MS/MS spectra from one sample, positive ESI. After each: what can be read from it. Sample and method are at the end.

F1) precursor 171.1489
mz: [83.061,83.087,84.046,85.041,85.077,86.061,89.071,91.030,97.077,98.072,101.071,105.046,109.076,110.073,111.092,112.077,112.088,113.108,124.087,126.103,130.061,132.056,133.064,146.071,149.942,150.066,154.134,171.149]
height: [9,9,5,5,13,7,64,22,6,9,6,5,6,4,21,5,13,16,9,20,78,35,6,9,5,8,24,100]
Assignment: Best ion formula, uncertain: C9H19N2O+. A better scan would help confirm this. Retention time: 6.7 min.

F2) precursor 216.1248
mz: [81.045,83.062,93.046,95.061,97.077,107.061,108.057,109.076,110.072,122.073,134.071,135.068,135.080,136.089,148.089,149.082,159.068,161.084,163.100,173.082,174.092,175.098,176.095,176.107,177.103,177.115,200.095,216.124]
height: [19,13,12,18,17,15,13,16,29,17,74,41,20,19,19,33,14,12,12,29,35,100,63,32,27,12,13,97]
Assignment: Best ion formula, uncertain: C11H14N5+. The call may need more than this one scan. Retention time: 6.8 min.

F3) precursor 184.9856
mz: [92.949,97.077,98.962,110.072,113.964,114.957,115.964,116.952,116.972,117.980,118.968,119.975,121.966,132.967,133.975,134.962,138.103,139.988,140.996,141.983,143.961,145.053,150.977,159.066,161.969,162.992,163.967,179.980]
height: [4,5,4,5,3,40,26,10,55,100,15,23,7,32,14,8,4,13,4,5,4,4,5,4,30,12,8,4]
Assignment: Likely inorganic or metal-containing ion. Confidence 0.80. Retention time: 6.7 min.

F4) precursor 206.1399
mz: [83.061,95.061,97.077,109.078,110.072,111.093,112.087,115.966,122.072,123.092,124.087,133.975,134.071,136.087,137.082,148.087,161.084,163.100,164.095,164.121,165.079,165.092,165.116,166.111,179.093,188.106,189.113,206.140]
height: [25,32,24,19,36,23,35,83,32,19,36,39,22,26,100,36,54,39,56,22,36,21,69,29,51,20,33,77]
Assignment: Best ion formula, uncertain: C10H16N5+. Retention time: 6.7 min.

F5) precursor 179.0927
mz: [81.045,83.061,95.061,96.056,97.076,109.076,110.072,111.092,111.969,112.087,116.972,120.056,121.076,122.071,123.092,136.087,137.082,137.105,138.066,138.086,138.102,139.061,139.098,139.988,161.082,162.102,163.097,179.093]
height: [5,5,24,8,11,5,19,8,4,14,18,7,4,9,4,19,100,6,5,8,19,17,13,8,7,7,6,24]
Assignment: Ion C8H11N4O+, likely [M+H]+ of C8H10N4O; structure open. Confidence 0.83. Retention time: 6.7 min.
Peak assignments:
- 179.093 C8H11N4O+ (precursor)
- 161.082 C8H9N4+
- 139.061 C5H7N4O+
- 138.066 C6H8N3O+
- 137.082 C6H9N4+
- 136.087 C7H10N3+
- 123.092 C7H11N2+
- 122.071 C6H8N3+
- 121.076 C7H9N2+
- 120.056 C6H6N3+
- 112.087 C5H10N3+
- 111.092 C6H11N2+
- 110.072 C5H8N3+
- 109.076 C6H9N2+
- 97.076 C5H9N2+
- 96.056 C4H6N3+
- 95.061 C5H7N2+
- 83.061 C4H7N2+
- 81.045 C4H5N2+

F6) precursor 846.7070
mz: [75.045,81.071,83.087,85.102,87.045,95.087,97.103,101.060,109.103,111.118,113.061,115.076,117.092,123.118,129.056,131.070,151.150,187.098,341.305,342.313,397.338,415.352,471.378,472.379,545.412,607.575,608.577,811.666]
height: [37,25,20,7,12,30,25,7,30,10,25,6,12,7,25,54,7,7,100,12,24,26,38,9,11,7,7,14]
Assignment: Small ions: 131.070 C6H11O3+, 101.060 C5H9O2+, 75.045 C3H7O2+. Retention time: 6.8 min.

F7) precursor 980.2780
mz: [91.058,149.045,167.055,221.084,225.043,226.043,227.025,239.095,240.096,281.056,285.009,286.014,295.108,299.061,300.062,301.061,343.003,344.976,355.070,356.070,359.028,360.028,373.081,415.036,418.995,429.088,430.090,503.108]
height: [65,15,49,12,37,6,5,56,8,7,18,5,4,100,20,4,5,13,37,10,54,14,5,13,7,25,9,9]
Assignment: Likely siloxane background ion. Confidence 0.95. Retention time: 6.7 min.

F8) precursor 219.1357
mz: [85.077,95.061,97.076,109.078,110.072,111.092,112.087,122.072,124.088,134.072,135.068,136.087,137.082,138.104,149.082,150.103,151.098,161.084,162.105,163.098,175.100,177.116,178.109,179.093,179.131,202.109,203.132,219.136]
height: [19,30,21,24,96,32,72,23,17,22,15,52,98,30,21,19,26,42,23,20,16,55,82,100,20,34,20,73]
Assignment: Ion formula C10H15N6+; adduct and structure open. Confidence 0.97. Retention time: 6.7 min.
Peak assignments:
- 219.136 C10H15N6+ (precursor)
- 202.109 C10H12N5+
- 178.109 C8H12N5+
- 163.098 C8H11N4+
- 151.098 C7H11N4+
- 150.103 C8H12N3+
- 149.082 C7H9N4+
- 137.082 C6H9N4+
- 136.087 C7H10N3+
- 134.072 C7H8N3+
- 122.072 C6H8N3+
- 112.087 C5H10N3+
- 111.092 C6H11N2+
- 110.072 C5H8N3+
- 97.076 C5H9N2+
- 95.061 C5H7N2+
- 85.077 C4H9N2+

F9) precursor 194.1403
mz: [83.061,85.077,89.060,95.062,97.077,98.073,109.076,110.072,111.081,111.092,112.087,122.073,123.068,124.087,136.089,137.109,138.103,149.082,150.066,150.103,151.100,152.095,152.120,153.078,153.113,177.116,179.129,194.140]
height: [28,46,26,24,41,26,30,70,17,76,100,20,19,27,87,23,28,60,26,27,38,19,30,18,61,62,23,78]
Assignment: Ion formula C9H16N5+; adduct and structure open. Retention time: 6.8 min.

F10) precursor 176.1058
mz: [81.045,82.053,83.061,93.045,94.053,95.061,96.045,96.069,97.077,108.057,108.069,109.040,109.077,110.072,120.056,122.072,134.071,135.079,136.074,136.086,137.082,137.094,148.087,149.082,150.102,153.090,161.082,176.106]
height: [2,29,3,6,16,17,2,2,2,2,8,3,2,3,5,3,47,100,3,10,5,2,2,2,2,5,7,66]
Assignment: Small ions: 134.071 C7H8N3+, 120.056 C6H6N3+. Retention time: 6.8 min.

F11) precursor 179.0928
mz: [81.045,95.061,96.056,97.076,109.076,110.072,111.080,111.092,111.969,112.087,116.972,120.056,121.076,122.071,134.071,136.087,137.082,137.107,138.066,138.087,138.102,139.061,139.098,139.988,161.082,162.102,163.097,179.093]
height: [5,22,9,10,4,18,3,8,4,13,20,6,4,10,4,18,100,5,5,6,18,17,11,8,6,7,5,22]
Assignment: Ion C8H11N4O+, likely [M+H]+ of C8H10N4O; structure open. Confidence 0.83. Retention time: 6.8 min.
Peak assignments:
- 179.093 C8H11N4O+ (precursor)
- 161.082 C8H9N4+
- 139.061 C5H7N4O+
- 138.066 C6H8N3O+
- 137.082 C6H9N4+
- 136.087 C7H10N3+
- 122.071 C6H8N3+
- 121.076 C7H9N2+
- 120.056 C6H6N3+
- 112.087 C5H10N3+
- 111.092 C6H11N2+
- 110.072 C5H8N3+
- 109.076 C6H9N2+
- 97.076 C5H9N2+
- 96.056 C4H6N3+
- 95.061 C5H7N2+
- 81.045 C4H5N2+

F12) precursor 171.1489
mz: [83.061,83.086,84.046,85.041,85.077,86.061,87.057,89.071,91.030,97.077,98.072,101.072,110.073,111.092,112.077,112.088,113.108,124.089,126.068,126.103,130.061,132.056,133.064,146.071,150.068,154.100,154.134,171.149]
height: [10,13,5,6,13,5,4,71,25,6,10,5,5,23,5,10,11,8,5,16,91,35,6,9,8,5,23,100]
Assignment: Best ion formula, uncertain: C9H19N2O+. A better scan would help confirm this. Retention time: 6.8 min.

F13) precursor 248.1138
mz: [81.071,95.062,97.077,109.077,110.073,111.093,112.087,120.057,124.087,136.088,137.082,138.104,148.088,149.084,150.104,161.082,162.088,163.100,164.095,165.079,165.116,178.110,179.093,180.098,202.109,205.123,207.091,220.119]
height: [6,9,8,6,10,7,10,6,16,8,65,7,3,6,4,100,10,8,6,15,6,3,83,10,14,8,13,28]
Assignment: Precursor loses CO to 220.119, CH2O2 to 202.109. Formula candidates: C11H14N5O2+ (71% of fragment height). Top candidate: [M+H]+ of C11H13N5O2. Assuming C11H14N5O2+: fragment formulas: 220.119 C10H14N5O+, 202.109 C10H12N5+, 179.093 C8H11N4O+, 161.082 C8H9N4+, 137.082 C6H9N4+, 124.087 C6H10N3+, 112.087 C5H10N3+. Retention time: 6.8 min.

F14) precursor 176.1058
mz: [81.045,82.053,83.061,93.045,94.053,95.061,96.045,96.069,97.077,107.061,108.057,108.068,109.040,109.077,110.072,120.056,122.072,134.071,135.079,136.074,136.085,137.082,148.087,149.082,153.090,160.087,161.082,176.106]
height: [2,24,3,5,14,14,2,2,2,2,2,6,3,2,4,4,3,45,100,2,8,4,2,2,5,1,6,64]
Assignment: Small ions: 134.071 C7H8N3+. Retention time: 6.7 min.

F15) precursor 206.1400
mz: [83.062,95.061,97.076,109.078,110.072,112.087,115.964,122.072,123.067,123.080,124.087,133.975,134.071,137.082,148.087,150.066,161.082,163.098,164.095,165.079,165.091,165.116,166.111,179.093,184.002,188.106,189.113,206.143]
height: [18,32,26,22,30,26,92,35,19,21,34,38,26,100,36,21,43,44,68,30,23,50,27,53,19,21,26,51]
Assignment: Precursor loses NH3 to 189.113, C2H7N to 161.082. Small ions: 148.087 C8H10N3+, 134.071 C7H8N3+, 124.087 C6H10N3+, 123.067 C5H7N4+, 122.072 C6H8N3+, 112.087 C5H10N3+, 97.076 C5H9N2+, 95.061 C5H7N2+. Retention time: 6.8 min.

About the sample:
Listed for the study as a whole: Homo sapiens, environmental samples
MS platform: Orbitrap (Q-Exactive)
Study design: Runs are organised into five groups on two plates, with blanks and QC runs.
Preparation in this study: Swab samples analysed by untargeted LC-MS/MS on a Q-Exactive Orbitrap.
Material: swab
